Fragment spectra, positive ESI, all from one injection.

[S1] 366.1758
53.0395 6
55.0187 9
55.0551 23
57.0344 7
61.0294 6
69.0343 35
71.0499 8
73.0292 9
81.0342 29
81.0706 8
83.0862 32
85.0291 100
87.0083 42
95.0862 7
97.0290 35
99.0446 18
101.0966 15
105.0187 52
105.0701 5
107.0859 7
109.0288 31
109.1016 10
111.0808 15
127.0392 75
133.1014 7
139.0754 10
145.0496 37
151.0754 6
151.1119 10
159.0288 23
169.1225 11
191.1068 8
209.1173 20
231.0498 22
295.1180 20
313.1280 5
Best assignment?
[M+NH4]+ of C15H24O9; a weak lead is CCC=CCCOC1OC(COC(=O)CC(=O)O)C(O)C(O)C1O or something close to it. Collision energy 27.5.
Candidates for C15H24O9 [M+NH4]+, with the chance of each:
- CCC=CCCOC1OC(COC(=O)CC(=O)O)C(O)C(O)C1O: 43%
- something else: 57%
Peak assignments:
- 53.0395 C4H5+
- 55.0187 C3H3O+
- 55.0551 C4H7+
- 57.0344 C3H5O+
- 61.0294 C2H5O2+
- 69.0343 C4H5O+
- 71.0499 C4H7O+
- 73.0292 C3H5O2+
- 81.0342 C5H5O+
- 81.0706 C6H9+
- 83.0862 C6H11+
- 85.0291 C4H5O2+
- 87.0083 C3H3O3+
- 95.0862 C7H11+
- 97.0290 C5H5O2+
- 99.0446 C5H7O2+
- 101.0966 C6H13O+
- 105.0187 C3H5O4+
- 105.0701 C8H9+
- 107.0859 C8H11+
- 109.0288 C6H5O2+
- 109.1016 C8H13+
- 111.0808 C7H11O+
- 127.0392 C6H7O3+
- 133.1014 C10H13+
- 139.0754 C8H11O2+
- 145.0496 C6H9O4+
- 151.0754 C9H11O2+
- 151.1119 C10H15O+
- 159.0288 C6H7O5+
- 169.1225 C10H17O2+
- 191.1068 C12H15O2+
- 209.1173 C12H17O3+
- 295.1180 C15H19O6+ loss of H9NO3
- 313.1280 C15H21O7+ loss of 2 H2O + NH3

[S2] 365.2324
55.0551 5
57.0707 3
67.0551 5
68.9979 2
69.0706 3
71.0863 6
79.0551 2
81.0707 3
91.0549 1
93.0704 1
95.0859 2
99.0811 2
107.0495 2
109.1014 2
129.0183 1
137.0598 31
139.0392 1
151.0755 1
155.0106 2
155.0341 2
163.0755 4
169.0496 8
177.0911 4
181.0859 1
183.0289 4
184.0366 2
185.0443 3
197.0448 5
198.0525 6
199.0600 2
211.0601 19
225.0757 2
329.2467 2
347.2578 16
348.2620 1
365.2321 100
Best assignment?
Tentative composition C21H33O5+. Collision energy 27.5.
Peak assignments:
- 55.0551 C4H7+
- 57.0707 C4H9+
- 67.0551 C5H7+
- 68.9979 C3HO2+
- 69.0706 C5H9+
- 71.0863 C5H11+
- 79.0551 C6H7+
- 81.0707 C6H9+
- 91.0549 C7H7+
- 93.0704 C7H9+
- 95.0859 C7H11+
- 99.0811 C6H11O+
- 107.0495 C7H7O+
- 109.1014 C8H13+
- 129.0183 C5H5O4+
- 137.0598 C8H9O2+
- 139.0392 C7H7O3+
- 151.0755 C9H11O2+
- 155.0341 C7H7O4+
- 163.0755 C10H11O2+
- 169.0496 C8H9O4+
- 177.0911 C11H13O2+
- 181.0859 C10H13O3+
- 183.0289 C8H7O5+
- 185.0443 C8H9O5+
- 197.0448 C9H9O5+
- 198.0525 C9H10O5+•
- 199.0600 C9H11O5+
- 211.0601 C10H11O5+
- 225.0757 C11H13O5+
- 365.2321 C21H33O5+ precursor

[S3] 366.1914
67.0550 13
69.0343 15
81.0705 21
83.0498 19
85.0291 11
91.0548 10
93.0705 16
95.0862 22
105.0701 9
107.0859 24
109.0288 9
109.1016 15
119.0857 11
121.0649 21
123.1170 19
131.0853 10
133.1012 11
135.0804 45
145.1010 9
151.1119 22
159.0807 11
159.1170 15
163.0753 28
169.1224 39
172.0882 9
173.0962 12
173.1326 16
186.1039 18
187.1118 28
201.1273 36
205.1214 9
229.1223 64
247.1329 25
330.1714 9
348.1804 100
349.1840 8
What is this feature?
[M+H]+ of C19H27NO6; best candidate, uncertain: CC(C=CC1(O)C(C)=CC(=O)CC1(C)C)=CC(=O)NC(C(=O)O)C(C)O. Collision energy 27.5.
Candidates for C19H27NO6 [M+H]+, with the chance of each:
- CC(C=CC1(O)C(C)=CC(=O)CC1(C)C)=CC(=O)NC(C(=O)O)C(C)O: 63%
- something else: 37%
Peak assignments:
- 67.0550 C5H7+
- 69.0343 C4H5O+
- 81.0705 C6H9+
- 83.0498 C5H7O+
- 85.0291 C4H5O2+
- 91.0548 C7H7+
- 93.0705 C7H9+
- 95.0862 C7H11+
- 105.0701 C8H9+
- 107.0859 C8H11+
- 109.0288 C6H5O2+
- 109.1016 C8H13+
- 119.0857 C9H11+
- 121.0649 C8H9O+
- 123.1170 C9H15+
- 131.0853 C10H11+
- 133.1012 C10H13+
- 135.0804 C9H11O+
- 145.1010 C11H13+
- 151.1119 C10H15O+
- 159.0807 C11H11O+
- 159.1170 C12H15+
- 163.0753 C10H11O2+
- 169.1224 C10H17O2+
- 173.0962 C12H13O+
- 173.1326 C13H17+
- 186.1039 C13H14O+•
- 187.1118 C13H15O+
- 201.1273 C14H17O+
- 229.1223 C15H17O2+
- 247.1329 C15H19O3+
- 348.1804 C19H26NO5+ loss of H2O

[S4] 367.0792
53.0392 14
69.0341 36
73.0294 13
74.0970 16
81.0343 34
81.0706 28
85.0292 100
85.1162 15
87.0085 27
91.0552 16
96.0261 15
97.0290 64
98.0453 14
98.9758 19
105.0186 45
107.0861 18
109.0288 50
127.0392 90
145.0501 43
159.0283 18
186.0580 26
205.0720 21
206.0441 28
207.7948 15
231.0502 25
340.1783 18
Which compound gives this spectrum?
Small ions: 145.0501 C6H9O4+, 127.0392 C6H7O3+, 109.0288 C6H5O2+, 107.0861 C8H11+, 105.0186 C3H5O4+, 97.0290 C5H5O2+, 74.0970 C4H12N+. No confident formula. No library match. Collision energy 27.5.

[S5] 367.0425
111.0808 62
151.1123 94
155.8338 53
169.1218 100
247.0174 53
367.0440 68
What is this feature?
Tentative composition C12H17N4NaO2PS2+. Collision energy 27.5.

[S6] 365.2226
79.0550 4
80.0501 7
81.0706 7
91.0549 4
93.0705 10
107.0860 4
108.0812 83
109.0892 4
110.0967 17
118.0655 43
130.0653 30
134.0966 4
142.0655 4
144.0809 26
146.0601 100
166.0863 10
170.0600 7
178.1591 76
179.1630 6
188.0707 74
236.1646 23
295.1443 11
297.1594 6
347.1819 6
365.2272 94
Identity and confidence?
Formula candidates: C23H29N2O2+ 0.68. If right, neutral C23H28N2O2, [M+H]+. Under C23H29N2O2+: fragment formulas: 297.1594 C18H21N2O2+, 295.1443 C18H19N2O2+, 236.1646 C14H22NO2+, 188.0707 C11H10NO2+, 178.1591 C12H20N+, 170.0600 C11H8NO+, 166.0863 C9H12NO2+, 146.0601 C9H8NO+, 144.0809 C10H10N+, 142.0655 C10H8N+, 134.0966 C9H12N+, 130.0653 C9H8N+, 118.0655 C8H8N+, 110.0967 C7H12N+, 108.0812 C7H10N+, 107.0860 C8H11+, 93.0705 C7H9+, 91.0549 C7H7+, 81.0706 C6H9+, 80.0501 C5H6N+, 79.0550 C6H7+. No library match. Collision energy 27.5.

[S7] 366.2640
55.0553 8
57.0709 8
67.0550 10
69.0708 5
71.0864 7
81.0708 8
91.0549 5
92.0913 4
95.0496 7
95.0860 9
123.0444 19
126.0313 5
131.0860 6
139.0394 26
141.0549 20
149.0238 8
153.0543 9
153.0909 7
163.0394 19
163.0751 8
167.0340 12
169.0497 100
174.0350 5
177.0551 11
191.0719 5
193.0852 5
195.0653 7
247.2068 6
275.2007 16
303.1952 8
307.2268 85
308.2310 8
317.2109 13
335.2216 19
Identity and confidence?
Tentative composition C21H36NO4+. Collision energy 27.5.
Peak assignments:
- 57.0709 C4H9+
- 67.0550 C5H7+
- 69.0708 C5H9+
- 71.0864 C5H11+
- 81.0708 C6H9+
- 91.0549 C7H7+
- 95.0496 C6H7O+
- 95.0860 C7H11+
- 123.0444 C7H7O2+
- 131.0860 C10H11+
- 139.0394 C7H7O3+
- 141.0549 C7H9O3+
- 149.0238 C8H5O3+
- 153.0543 C8H9O3+
- 153.0909 C9H13O2+
- 163.0394 C9H7O3+
- 163.0751 C10H11O2+
- 167.0340 C8H7O4+
- 169.0497 C8H9O4+
- 177.0551 C10H9O3+
- 193.0852 C11H13O3+
- 195.0653 C10H11O4+
- 275.2007 C18H27O2+ loss of C3H9NO2
- 303.1952 C19H27O3+ loss of C2H9NO
- 307.2268 C19H31O3+ loss of C2H5NO
- 317.2109 C20H29O3+ loss of CH7NO
- 335.2216 C20H31O4+ loss of CH5N

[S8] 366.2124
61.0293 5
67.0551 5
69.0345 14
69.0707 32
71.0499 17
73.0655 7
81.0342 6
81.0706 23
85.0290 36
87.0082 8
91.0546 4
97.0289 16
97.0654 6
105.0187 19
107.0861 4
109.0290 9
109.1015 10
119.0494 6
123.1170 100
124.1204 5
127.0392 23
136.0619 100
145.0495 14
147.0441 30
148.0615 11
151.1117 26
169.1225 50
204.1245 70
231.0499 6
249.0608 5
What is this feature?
Tentative composition C16H32NO8+. Collision energy 27.5.
Peak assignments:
- 61.0293 C2H5O2+
- 67.0551 C5H7+
- 69.0345 C4H5O+
- 69.0707 C5H9+
- 71.0499 C4H7O+
- 73.0655 C4H9O+
- 81.0342 C5H5O+
- 81.0706 C6H9+
- 85.0290 C4H5O2+
- 87.0082 C3H3O3+
- 91.0546 C7H7+
- 97.0289 C5H5O2+
- 97.0654 C6H9O+
- 105.0187 C3H5O4+
- 107.0861 C8H11+
- 109.0290 C6H5O2+
- 109.1015 C8H13+
- 119.0494 C8H7O+
- 123.1170 C9H15+
- 127.0392 C6H7O3+
- 145.0495 C6H9O4+
- 147.0441 C9H7O2+
- 151.1117 C10H15O+
- 169.1225 C10H17O2+

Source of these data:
Organism listed for the study: Ardisia japonica
Mass spectrometer: Q Exactive
Data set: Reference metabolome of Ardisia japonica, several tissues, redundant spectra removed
